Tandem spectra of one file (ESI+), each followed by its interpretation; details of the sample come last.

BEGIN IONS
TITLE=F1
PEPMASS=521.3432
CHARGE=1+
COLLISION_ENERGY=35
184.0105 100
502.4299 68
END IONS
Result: Tentative composition C26H51NO7P+. The selected precursor is its M+1 isotope peak. Retention 81.3 min.

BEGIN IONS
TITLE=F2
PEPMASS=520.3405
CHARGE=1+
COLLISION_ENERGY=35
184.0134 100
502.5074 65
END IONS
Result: Tentative composition C26H51NO7P+. A better scan would help confirm this. Estimated probability 0.73. Retention 80.9 min.

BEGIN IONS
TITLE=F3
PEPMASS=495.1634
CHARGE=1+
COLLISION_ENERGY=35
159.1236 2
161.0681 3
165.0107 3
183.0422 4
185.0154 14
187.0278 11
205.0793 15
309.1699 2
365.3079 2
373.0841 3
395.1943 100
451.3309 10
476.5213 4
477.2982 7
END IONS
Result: Not annotated. Retention 77.2 min.

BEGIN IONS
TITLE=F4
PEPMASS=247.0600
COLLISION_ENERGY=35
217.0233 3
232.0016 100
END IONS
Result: The ion is C13H11O5+. A better scan would help confirm this. Much of the strong signal is not assigned to this ion. Retention 71.3 min.

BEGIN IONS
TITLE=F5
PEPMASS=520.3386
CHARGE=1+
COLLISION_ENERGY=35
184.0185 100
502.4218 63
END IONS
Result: Tentative composition C26H51NO7P+. A better scan would help confirm this. Much of the strong signal is not assigned to this ion. Retention 81.2 min.

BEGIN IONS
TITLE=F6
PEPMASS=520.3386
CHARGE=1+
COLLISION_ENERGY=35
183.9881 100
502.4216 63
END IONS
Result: Tentative composition C26H51NO7P+. A better scan would help confirm this. Retention 81.2 min.

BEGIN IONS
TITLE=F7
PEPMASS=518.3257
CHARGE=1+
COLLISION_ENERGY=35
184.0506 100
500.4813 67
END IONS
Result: Tentative composition C26H49NO7P+. A better scan would help confirm this. Retention 76.5 min.

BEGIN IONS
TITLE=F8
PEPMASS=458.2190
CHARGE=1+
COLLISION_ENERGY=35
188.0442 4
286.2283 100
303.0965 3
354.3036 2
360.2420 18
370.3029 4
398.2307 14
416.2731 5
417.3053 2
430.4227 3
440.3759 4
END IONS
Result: Candidate ion formulas, none certain: C17H38N3O7P2+ 0.21. Mass differences fit H3PO4 to 360.2420. Retention 76.1 min.

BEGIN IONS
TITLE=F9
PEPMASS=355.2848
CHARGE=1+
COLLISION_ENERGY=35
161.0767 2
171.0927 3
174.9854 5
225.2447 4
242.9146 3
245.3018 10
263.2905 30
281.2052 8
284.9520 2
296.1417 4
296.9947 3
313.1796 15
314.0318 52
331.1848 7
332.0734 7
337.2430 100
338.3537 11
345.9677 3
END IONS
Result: Tentative composition C21H39O4+. A better scan would help confirm this. Much of the strong signal is not assigned to this ion. Retention 77.4 min.

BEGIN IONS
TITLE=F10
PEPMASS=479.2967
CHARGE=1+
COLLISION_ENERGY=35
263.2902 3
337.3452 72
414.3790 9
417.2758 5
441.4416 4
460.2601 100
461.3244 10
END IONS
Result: Tentative composition C23H45NO7P+. The selected precursor is its M+1 isotope peak. Estimated probability 0.62. Retention 79.6 min.

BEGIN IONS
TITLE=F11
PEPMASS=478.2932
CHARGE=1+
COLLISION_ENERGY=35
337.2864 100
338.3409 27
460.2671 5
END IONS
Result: A weak lead: LPE 18:2, C23H44NO7P, [M+H]+. Estimated probability 0.62. Retention 77.9 min.
Peak formulas, by exact mass: 337.2864 C18H42O3P+; 338.3409 C22H44NO+

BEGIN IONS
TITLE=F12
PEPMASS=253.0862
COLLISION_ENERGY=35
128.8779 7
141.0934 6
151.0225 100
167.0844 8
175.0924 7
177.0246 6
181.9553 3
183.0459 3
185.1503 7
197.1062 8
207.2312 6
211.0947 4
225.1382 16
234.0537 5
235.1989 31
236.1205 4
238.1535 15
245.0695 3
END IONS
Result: Tentative composition C16H13O3+. A better scan would help confirm this. Much of the strong signal is not assigned to this ion. Retention 77.6 min.

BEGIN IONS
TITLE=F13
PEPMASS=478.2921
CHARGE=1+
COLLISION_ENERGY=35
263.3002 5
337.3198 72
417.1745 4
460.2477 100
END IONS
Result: Tentative composition C23H45NO7P+. A better scan would help confirm this. Much of the strong signal is not assigned to this ion. Retention 79.5 min.

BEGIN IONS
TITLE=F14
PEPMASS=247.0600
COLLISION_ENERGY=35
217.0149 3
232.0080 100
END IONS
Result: Tentative composition C13H11O5+. Much of the strong signal is not assigned to this ion. Retention 71.3 min.

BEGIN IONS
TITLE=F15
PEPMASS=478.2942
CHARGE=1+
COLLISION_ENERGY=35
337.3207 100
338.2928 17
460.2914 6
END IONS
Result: Candidate ion formulas, none certain: C22H44N3O6S+ 0.17. Retention 78.3 min.

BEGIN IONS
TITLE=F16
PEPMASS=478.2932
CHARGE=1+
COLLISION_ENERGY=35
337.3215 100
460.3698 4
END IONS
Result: Tentative composition C23H45NO7P+. A better scan would help confirm this. Retention 77.8 min.

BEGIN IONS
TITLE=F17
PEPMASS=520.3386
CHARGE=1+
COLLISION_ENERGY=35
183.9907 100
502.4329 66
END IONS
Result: Tentative composition C26H51NO7P+. A better scan would help confirm this. Retention 81.3 min.

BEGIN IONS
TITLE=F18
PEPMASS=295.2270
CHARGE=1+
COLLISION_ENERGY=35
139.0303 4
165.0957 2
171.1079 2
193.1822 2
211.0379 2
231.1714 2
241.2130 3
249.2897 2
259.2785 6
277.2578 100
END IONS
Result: Tentative composition C18H31O3+. A better scan would help confirm this. Much of the strong signal is not assigned to this ion. Retention 78.9 min.

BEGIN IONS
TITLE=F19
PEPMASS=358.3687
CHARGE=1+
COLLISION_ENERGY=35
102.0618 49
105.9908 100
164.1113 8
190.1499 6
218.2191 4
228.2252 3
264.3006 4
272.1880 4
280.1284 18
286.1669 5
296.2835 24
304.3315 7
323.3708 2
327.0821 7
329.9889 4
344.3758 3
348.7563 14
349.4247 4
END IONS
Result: The ion is C22H48NO2+. A better scan would help confirm this. Much of the strong signal is not assigned to this ion. Retention 79.3 min.

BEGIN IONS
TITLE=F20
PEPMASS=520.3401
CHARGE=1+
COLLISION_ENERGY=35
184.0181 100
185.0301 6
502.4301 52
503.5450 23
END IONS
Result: Tentative composition C26H51NO7P+. A better scan would help confirm this. Much of the strong signal is not assigned to this ion. Retention 80.9 min.

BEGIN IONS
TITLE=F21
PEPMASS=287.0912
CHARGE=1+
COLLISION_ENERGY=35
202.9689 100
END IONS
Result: Tentative composition C16H15O5+. A better scan would help confirm this. Much of the strong signal is not assigned to this ion. Retention 75.3 min.

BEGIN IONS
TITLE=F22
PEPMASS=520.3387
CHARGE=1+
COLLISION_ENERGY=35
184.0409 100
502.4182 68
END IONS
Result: Tentative composition C26H51NO7P+. A better scan would help confirm this. Retention 81.3 min.

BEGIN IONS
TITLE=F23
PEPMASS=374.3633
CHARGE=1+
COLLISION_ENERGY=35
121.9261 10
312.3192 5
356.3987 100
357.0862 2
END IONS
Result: Tentative composition C22H48NO3+. A better scan would help confirm this. Much of the strong signal is not assigned to this ion. Retention 80.0 min.

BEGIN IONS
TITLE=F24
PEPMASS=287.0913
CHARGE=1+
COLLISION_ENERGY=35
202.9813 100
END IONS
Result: Tentative composition C16H15O5+. A better scan would help confirm this. Much of the strong signal is not assigned to this ion. Retention 75.4 min.

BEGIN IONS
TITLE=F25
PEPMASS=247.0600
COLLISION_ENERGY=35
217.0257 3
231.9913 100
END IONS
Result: The ion is C13H11O5+. A better scan would help confirm this. Much of the strong signal is not assigned to this ion. Retention 71.3 min.

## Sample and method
Listed for the study as a whole: Petroselinum crispum, blank sample
MS platform: LTQ-FT (Thermo Fisher Scientific)
Sample: cultivar: Paramount; treatment: cultivation shelf grown, 34S labeled; tissue: root
Dataset: LC-MS analysis of parsley
